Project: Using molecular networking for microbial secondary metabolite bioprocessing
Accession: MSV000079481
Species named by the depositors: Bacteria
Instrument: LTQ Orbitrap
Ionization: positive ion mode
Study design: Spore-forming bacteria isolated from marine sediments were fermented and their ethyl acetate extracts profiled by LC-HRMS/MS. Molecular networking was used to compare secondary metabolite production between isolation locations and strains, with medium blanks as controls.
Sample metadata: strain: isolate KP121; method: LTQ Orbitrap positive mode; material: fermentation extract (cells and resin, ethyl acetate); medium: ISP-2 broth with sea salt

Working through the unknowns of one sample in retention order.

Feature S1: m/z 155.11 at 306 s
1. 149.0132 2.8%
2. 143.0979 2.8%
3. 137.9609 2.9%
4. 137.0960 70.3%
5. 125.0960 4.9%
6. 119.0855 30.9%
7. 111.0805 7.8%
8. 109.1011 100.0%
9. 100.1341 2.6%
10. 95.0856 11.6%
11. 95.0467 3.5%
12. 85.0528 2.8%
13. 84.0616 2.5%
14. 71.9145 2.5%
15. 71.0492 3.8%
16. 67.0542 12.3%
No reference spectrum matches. No confident formula.

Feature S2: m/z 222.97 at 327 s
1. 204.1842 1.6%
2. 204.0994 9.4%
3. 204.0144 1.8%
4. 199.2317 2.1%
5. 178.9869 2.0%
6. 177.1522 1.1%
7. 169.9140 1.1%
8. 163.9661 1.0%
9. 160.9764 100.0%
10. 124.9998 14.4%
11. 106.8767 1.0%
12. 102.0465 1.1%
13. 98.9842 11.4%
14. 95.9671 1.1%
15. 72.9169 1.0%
Likely calcium adduct ion: CaC8H6NO2Cl+.

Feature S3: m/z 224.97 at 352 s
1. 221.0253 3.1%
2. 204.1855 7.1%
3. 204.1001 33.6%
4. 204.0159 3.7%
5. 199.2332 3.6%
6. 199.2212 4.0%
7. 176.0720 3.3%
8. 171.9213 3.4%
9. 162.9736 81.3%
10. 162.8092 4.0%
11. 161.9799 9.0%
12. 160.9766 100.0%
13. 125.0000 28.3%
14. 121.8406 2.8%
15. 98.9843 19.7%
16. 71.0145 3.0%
Reads as inorganic or metal-containing ion.

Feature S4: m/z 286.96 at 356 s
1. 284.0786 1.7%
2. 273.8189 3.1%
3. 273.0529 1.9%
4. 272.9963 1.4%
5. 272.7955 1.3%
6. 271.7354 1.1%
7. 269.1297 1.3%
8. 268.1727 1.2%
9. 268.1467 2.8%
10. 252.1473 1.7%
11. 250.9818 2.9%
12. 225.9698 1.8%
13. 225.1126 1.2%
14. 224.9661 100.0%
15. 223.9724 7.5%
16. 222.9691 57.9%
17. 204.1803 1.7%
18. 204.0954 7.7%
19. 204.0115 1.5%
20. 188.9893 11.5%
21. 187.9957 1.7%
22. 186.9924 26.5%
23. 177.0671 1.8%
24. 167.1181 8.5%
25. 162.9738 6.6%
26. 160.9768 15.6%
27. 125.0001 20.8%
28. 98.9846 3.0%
Reads as inorganic or metal-containing ion.

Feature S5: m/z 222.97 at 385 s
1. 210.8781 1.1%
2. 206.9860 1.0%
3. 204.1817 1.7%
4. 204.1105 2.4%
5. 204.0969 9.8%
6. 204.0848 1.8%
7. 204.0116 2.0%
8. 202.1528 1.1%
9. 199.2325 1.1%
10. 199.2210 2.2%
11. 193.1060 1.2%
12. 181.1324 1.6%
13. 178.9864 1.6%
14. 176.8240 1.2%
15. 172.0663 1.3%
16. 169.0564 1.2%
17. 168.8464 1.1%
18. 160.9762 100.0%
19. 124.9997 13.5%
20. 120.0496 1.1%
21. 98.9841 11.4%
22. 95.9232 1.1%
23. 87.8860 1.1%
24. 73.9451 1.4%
Likely calcium adduct ion: CaC8H6NO2Cl+.

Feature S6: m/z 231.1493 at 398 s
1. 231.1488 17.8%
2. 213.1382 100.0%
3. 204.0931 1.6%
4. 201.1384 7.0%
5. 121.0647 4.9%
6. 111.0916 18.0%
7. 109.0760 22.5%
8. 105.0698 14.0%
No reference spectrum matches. No confident formula. Low-mass fragments fit 111.0916 C6H11N2+, 109.0760 C6H9N2+, 105.0698 C8H9+.

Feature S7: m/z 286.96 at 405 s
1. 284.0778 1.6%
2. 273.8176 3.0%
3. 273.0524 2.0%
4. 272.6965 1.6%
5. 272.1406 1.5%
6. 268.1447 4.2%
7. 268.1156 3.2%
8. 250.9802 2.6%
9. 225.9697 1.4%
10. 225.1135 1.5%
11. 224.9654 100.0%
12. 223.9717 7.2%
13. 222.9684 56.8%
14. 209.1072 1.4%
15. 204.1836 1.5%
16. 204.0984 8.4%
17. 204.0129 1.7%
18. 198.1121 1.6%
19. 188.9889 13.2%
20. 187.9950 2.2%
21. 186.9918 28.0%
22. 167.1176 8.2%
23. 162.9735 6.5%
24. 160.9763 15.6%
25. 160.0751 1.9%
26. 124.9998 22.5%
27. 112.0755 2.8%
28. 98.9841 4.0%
Reads as inorganic or metal-containing ion.

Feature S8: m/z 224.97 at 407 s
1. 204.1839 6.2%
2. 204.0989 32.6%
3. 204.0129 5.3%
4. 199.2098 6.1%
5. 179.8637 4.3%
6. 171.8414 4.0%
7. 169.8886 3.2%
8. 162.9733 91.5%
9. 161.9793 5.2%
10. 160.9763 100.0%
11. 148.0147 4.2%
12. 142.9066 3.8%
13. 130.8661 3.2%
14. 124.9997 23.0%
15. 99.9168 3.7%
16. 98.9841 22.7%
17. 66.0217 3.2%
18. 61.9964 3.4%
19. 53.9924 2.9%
Reads as inorganic or metal-containing ion.

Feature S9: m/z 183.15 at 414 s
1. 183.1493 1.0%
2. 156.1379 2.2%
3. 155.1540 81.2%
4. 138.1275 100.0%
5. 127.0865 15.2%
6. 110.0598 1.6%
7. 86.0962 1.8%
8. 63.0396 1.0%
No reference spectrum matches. No confident formula. Low-mass fragments fit 155.1540 C9H19N2+, 138.1275 C9H16N+, 127.0865 C6H11N2O+.

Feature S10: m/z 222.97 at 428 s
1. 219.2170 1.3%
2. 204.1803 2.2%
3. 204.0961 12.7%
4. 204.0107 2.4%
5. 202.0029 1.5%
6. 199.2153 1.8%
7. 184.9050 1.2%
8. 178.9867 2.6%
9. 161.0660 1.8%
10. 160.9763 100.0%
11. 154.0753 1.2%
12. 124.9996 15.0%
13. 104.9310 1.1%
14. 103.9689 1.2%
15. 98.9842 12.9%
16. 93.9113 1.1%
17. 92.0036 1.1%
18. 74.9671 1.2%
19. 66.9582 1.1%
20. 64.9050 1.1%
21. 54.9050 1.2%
Likely calcium adduct ion: CaC8H6NO2Cl+.

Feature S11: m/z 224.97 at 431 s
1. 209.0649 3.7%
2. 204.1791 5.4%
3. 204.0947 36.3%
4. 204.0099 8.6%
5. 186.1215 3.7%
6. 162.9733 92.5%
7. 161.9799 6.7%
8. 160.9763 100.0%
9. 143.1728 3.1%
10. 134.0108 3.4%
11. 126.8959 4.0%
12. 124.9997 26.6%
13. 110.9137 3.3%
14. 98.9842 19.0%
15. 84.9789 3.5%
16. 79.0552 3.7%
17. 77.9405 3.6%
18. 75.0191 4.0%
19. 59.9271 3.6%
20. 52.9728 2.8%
Reads as inorganic or metal-containing ion.

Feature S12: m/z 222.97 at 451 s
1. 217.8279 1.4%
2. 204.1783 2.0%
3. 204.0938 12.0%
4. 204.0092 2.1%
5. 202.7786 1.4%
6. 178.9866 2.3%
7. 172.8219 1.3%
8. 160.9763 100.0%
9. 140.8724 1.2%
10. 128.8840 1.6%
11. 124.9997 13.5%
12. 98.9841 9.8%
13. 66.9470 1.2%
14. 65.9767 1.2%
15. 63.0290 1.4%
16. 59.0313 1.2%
Likely calcium adduct ion: CaC8H6NO2Cl+.

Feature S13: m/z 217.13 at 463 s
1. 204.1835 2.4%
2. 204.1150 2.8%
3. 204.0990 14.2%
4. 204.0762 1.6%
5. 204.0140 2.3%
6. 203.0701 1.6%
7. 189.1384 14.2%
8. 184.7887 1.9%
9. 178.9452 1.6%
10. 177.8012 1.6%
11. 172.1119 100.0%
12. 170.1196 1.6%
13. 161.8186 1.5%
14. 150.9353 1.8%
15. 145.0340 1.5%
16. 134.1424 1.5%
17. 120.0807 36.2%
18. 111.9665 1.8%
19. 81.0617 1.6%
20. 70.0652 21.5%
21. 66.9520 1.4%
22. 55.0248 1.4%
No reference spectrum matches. No confident formula. Low-mass fragments fit 120.0807 C8H10N+, 70.0652 C4H8N+. Commonly read as 120.0807 (phenylalanine immonium), 70.0652 (proline immonium), though other structures fit.

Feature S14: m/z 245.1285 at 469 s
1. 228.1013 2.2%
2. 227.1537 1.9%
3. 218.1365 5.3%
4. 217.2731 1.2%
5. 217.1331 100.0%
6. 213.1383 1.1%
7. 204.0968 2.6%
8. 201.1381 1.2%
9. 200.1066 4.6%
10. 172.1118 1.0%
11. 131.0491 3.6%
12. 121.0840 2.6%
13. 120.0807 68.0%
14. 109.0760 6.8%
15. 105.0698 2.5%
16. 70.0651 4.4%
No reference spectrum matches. No confident formula. Low-mass fragments fit 120.0807 C8H10N+, 109.0760 C6H9N2+. Commonly read as 120.0807 (phenylalanine immonium), though other structures fit.

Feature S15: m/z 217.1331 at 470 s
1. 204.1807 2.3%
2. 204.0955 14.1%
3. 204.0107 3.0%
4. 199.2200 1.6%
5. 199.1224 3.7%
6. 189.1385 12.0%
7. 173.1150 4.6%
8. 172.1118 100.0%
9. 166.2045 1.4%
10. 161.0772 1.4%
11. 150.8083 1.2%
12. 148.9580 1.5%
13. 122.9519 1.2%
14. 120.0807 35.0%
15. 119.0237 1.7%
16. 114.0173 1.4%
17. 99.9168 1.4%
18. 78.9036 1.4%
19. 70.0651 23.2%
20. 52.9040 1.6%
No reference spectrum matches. No confident formula. Low-mass fragments fit 172.1118 C12H14N+, 120.0807 C8H10N+, 70.0651 C4H8N+. Commonly read as 120.0807 (phenylalanine immonium), 70.0651 (proline immonium), though other structures fit.
